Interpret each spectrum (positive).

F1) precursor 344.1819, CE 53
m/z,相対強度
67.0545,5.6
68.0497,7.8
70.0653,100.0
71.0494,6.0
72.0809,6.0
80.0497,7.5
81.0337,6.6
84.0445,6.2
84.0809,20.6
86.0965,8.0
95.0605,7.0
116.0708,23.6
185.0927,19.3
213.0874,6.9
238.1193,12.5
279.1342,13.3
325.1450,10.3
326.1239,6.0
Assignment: Best ion formula, uncertain: C15H26N3O6+. The spectrum may be mixed. RT = 9.7 min.
Fragment ions: 67.0545 C5H7+ | 68.0497 C4H6N+ | 70.0653 C4H8N+ | 71.0494 C4H7O+ | 72.0809 C4H10N+ | 80.0497 C5H6N+ | 81.0337 C5H5O+ | 84.0445 C4H6NO+ | 84.0809 C5H10N+ | 86.0965 C5H12N+ | 95.0605 C5H7N2+ | 116.0708 C5H10NO2+ | 185.0927 C8H13N2O3+ | 213.0874 C9H13N2O4+ | 238.1193 C11H16N3O3+ | 279.1342 C14H19N2O4+

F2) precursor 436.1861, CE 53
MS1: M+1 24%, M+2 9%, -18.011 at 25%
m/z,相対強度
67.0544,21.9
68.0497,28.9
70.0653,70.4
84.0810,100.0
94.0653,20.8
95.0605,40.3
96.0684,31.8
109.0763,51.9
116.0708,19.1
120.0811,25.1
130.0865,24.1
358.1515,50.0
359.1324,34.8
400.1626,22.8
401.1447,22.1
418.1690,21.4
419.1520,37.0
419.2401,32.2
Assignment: Small ions: 130.0865 C6H12NO2+, 120.0811 C8H10N+, 116.0708 C5H10NO2+, 109.0763 C6H9N2+, 95.0605 C5H7N2+, 94.0653 C6H8N+, 84.0810 C5H10N+, 70.0653 C4H8N+, 68.0497 C4H6N+, 67.0544 C5H7+. No confident formula. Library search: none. RT = 9.7 min

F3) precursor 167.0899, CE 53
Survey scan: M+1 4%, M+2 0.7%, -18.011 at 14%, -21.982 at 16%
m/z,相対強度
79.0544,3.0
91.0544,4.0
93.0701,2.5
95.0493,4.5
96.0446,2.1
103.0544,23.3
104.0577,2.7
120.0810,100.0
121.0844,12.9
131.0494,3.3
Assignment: [M+H]+ of C9H11NO2, probably Phenylalanine, NC(Cc1ccccc1)C(=O)O. The selected precursor is its M+1 isotope peak. RT = 9.7 min

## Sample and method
Species named by the depositors: Mus musculus
Mass spectrometer: Thermo Q Exactive Orbitrap
Study design: Germ-free NOD mice were colonized with stool microbiota from human trial participants who did or did not respond to short-chain fatty acid biotherapy. Stool metabolomes of the pups were compared between mice receiving responder and non-responder microbiota.
Sample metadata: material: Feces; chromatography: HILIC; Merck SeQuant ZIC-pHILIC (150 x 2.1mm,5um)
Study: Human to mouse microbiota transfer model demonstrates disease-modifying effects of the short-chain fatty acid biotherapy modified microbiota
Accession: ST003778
